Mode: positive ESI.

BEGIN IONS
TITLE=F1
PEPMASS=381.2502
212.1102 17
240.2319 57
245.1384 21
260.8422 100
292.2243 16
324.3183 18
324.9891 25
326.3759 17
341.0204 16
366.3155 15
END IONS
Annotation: Precursor loses C2H8NO4P to 240.2319. Eluted at 192 s. Collision energy 15.

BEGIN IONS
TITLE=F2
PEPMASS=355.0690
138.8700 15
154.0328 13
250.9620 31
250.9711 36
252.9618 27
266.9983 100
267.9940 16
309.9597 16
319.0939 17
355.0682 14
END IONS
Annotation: Precursor loses HCl to 319.0939. Eluted at 180 s. Collision energy 15.

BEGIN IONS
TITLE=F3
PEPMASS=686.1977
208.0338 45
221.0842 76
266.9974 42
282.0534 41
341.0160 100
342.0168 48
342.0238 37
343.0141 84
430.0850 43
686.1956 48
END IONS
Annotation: No confident match or formula. Eluted at 294 s. Collision energy 15.

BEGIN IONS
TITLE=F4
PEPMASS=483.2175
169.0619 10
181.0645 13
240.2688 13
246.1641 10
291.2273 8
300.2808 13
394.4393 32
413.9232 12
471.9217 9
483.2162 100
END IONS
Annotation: No annotation. Eluted at 115 s. Collision energy 15.

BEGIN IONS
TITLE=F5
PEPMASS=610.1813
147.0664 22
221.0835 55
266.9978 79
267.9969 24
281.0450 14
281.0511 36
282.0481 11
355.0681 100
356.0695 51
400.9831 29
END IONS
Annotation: By mass alone: 147.0664 C7H7N4+. Eluted at 56 s. Collision energy 15.

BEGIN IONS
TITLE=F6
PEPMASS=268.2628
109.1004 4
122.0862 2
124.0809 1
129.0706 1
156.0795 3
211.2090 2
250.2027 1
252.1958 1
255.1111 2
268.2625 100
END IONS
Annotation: Best ion formula, uncertain: C17H34NO+. Eluted at 111 s. Collision energy 15.

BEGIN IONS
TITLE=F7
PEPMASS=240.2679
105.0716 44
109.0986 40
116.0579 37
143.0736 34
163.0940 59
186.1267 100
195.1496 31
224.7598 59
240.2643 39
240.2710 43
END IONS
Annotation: Best ion formula, uncertain: C16H34N+. This ion alone may not settle the call. Some main peaks are unassigned, so the spectrum may be mixed. Eluted at 99 s. Collision energy 15.

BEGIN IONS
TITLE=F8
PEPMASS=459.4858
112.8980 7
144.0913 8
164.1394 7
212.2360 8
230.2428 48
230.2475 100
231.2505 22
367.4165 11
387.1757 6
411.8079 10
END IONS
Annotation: Possibly a dimer of the ion at 230.2475. By mass alone: 164.1394 C6H18N3O2+. Eluted at 112 s. Collision energy 15.

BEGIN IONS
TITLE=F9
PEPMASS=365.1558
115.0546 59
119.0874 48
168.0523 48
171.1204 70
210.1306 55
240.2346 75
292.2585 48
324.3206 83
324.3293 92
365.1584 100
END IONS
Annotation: By mass alone: 115.0546 C9H7+. Eluted at 280 s. Collision energy 15.

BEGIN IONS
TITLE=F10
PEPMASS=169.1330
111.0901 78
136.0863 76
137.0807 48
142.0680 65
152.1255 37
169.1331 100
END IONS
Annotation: Best ion formula, uncertain: C9H17N2O+. Some main peaks are unassigned, so the spectrum may be mixed. Eluted at 133 s. Collision energy 15.

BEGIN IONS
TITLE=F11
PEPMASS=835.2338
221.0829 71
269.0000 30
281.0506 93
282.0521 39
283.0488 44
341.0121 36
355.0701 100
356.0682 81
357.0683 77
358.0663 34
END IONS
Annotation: No annotation. The spectrum may be mixed. Eluted at 223 s. Collision energy 15.

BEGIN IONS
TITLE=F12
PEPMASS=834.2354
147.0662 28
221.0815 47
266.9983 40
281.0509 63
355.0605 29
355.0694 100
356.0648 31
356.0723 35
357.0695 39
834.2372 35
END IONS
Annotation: By mass alone: 147.0662 C7H7N4+. Eluted at 94 s. Collision energy 15.

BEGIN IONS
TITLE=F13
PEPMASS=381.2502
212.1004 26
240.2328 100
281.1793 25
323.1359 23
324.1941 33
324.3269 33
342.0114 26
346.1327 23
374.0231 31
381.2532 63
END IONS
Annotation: Precursor loses C2H8NO4P to 240.2328. Eluted at 159 s. Collision energy 15.

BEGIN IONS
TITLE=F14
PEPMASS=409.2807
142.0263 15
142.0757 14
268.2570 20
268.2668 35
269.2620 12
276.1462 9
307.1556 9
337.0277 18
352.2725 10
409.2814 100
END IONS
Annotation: Unknown. Eluted at 112 s. Collision energy 15.

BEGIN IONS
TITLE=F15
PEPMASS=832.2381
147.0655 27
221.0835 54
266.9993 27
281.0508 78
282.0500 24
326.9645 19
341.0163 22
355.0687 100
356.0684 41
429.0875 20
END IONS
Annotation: By mass alone: 147.0655 C6H11O4+. Eluted at 86 s. Collision energy 15.

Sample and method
Mass spectrometer: Waters SYNAPT G2-S
